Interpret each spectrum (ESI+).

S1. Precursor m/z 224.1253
51.022 : 100 C4H3+, 77.039 : 68 C6H5+, 91.052 : 60, 65.037 : 46 C5H5+, 71.070 : 28, 78.043 : 24, 68.048 : 22 C4H6N+, 58.063 : 20, 75.020 : 17, 66.040 : 10, 52.025 : 6, 74.015 : 5, 94.046 : 2
Interpretation: Best ion formula, uncertain: C12H18NO3+. A better scan would help confirm this. Confidence 0.86. RT 7 s.

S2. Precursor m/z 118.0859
58.065 : 100 C3H8N+ (C2H4O2 lost), 51.020 : 20
Interpretation: Best ion formula, uncertain: C5H12NO2+. Confidence 0.90. RT 8 s.

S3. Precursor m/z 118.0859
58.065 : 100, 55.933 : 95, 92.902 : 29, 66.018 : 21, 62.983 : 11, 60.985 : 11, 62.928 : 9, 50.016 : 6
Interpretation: Composition C5H12NO2+; not identified further. A better scan would help confirm this. Some main peaks are unassigned, so the spectrum may be mixed. RT 26 s.

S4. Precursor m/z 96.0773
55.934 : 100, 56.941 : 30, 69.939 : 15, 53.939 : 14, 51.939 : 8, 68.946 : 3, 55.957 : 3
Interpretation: Reads as inorganic or metal-containing ion. Confidence 0.80. RT 27 s.

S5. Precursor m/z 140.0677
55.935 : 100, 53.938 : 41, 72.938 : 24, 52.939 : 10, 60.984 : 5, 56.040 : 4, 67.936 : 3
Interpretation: Reads as inorganic or metal-containing ion. Confidence 0.80. RT 28 s.

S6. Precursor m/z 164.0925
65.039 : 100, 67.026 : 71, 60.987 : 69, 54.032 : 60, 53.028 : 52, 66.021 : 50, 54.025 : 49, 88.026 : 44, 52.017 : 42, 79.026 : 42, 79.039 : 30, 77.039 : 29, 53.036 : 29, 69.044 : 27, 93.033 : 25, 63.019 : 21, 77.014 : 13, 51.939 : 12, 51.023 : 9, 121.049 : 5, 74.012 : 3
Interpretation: C7H10N5+; most likely C7H9N5 as [M+H]+. No structure assigned. Some main peaks are unassigned, so the spectrum may be mixed. RT 39 s.

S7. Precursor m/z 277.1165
77.038 : 100 C6H5+, 107.049 : 54 C7H7O+, 91.053 : 47 C7H7+, 68.048 : 27 C4H6N+, 65.037 : 16 C5H5+, 78.044 : 15, 51.023 : 12 C4H3+, 79.052 : 9, 56.049 : 9 C3H6N+, 54.033 : 8 C3H4N+, 116.933 : 7, 55.020 : 7, 98.045 : 6, 86.061 : 6 C4H8NO+, 52.025 : 6, 115.054 : 6 C9H7+, 69.046 : 6 C3H5N2+, 108.048 : 5, 53.038 : 5 C4H5+, 58.065 : 5 C3H8N+, 108.059 : 4, 116.055 : 4, 118.062 : 4, 103.060 : 4, 144.861 : 4, 56.963 : 4, 81.031 : 3, 130.065 : 3, 92.048 : 3, 75.023 : 2, 98.974 : 2, 87.065 : 2, 120.086 : 2, 133.063 : 2, 87.961 : 1, 57.020 : 1
Interpretation: Tentatively cyclo(3-Hydroxy-Pro-Tyr), O=C1NC(Cc2ccc(O)cc2)C(=O)N2CC(O)CC12 or a related isomer (C14H16N2O4, [M+H]+). Confidence 0.61. RT 43 s.
Candidates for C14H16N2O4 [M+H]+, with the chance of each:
cyclo(3-Hydroxy-Pro-Tyr), O=C1NC(Cc2ccc(O)cc2)C(=O)N2CC(O)CC12 (61%)
something else (39%)

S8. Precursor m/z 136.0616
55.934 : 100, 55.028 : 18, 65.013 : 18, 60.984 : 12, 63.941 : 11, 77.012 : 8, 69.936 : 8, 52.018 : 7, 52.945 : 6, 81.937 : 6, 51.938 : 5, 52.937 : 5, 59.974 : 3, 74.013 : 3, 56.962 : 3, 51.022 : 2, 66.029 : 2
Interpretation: Best ion formula, uncertain: C5H6N5+. Some main peaks are unassigned, so the spectrum may be mixed. RT 45 s.

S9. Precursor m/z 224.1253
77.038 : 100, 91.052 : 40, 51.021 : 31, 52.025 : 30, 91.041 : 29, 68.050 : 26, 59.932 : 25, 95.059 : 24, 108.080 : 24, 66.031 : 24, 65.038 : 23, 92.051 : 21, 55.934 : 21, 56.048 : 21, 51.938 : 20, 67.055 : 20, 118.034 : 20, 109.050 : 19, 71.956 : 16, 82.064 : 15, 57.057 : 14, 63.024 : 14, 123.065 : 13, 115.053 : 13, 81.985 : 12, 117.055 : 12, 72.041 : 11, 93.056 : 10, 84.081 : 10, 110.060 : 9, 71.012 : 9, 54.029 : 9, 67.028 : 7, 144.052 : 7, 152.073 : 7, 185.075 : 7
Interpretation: Composition C12H18NO3+; not identified further. A better scan would help confirm this. RT 50 s.

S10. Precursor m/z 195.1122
70.064 : 100 C4H8N+, 53.037 : 29 C4H5+, 68.049 : 21 C4H6N+, 55.032 : 14, 55.053 : 8 C4H7+, 69.031 : 6, 115.052 : 4, 69.056 : 3, 72.932 : 3, 121.081 : 3
Interpretation: [M+H]+ of C10H14N2O2; probably O=C1C2CCCN2C(=O)C2CCCN12 or a near isomer. Confidence 0.72. RT 51 s.
Candidates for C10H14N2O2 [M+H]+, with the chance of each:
O=C1C2CCCN2C(=O)C2CCCN12 (72%)
C=CCC1NC(=O)C2CCCN2C1=O (5%)
something else (23%)

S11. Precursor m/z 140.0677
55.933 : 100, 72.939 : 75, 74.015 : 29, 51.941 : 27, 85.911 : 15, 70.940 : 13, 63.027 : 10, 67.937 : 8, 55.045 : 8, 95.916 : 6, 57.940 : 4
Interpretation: Composition C5H11NNaO2+; not identified further. This ion alone may not settle the call. Some main peaks are unassigned, so the spectrum may be mixed. RT 51 s.

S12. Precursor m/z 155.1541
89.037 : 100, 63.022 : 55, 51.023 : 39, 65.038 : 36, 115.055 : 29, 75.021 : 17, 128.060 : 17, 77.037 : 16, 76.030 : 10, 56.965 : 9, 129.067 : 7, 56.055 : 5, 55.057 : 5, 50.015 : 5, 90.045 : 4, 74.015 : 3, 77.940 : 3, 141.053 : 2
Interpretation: Best ion formula, uncertain: C9H19N2+. RT 55 s.

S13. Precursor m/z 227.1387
68.049 : 100 C4H6N+, 58.064 : 28 C3H8N+, 86.061 : 25, 81.043 : 14, 70.064 : 12 C4H8N+, 65.036 : 11, 52.017 : 10 C3H2N+, 83.063 : 10, 98.998 : 10, 64.016 : 9, 140.057 : 9, 118.035 : 7, 63.021 : 6 C5H3+, 69.053 : 4, 71.039 : 4, 72.045 : 4, 66.034 : 4, 67.039 : 3, 98.044 : 2, 127.057 : 2, 93.059 : 2
Interpretation: Tentatively cyclo(L-Leu-L-4-Hyp), CC(C)CC1NC(=O)C2CC(O)CN2C1=O or a related isomer (C11H18N2O3, [M+H]+). Confidence 0.59. RT 56 s.
Candidates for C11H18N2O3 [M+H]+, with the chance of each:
cyclo(L-Leu-L-4-Hyp), CC(C)CC1NC(=O)C2CC(O)CN2C1=O (22%)
CC(C)CC1NC(=O)C2C(O)CCN2C1=O (6%)
CCC(C)C1NC(=O)C2CC(O)CN2C1=O (4%)
CCC(C)C1NC(=O)C2C(O)CCN2C1=O (4%)
something else (64%)

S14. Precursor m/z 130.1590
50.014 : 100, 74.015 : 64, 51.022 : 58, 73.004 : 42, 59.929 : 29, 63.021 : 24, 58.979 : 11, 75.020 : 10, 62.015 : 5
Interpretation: Best ion formula, uncertain: C8H20N+. A better scan would help confirm this. Some main peaks are unassigned, so the spectrum may be mixed. RT 58 s.

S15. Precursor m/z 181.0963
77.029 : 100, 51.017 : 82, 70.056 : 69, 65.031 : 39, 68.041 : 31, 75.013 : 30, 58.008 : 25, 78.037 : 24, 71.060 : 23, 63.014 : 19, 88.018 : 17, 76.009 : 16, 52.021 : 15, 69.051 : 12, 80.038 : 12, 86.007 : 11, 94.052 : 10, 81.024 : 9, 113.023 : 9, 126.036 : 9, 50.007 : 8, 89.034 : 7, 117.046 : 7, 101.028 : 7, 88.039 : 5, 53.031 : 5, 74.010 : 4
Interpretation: Best ion formula, uncertain: C9H13N2O2+. This ion alone may not settle the call. Some main peaks are unassigned, so the spectrum may be mixed. RT 62 s.

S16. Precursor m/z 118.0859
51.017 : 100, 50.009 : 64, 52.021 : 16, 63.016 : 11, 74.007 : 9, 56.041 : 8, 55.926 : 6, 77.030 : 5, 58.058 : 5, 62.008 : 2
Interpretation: Composition C5H12NO2+; not identified further. A better scan would help confirm this. Some main peaks are unassigned, so the spectrum may be mixed. RT 62 s.

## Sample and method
Sample origin: Antarctic bacteria
MS platform: Agilent QTOF
Study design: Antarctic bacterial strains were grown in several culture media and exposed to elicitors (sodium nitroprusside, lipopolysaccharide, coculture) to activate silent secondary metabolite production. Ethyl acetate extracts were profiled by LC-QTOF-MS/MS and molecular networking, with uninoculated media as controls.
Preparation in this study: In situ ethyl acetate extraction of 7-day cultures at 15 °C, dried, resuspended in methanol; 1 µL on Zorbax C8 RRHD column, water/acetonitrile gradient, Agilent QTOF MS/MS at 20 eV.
Medium: CGA
Treatment: lipopolysaccharide (LPS)
Dataset: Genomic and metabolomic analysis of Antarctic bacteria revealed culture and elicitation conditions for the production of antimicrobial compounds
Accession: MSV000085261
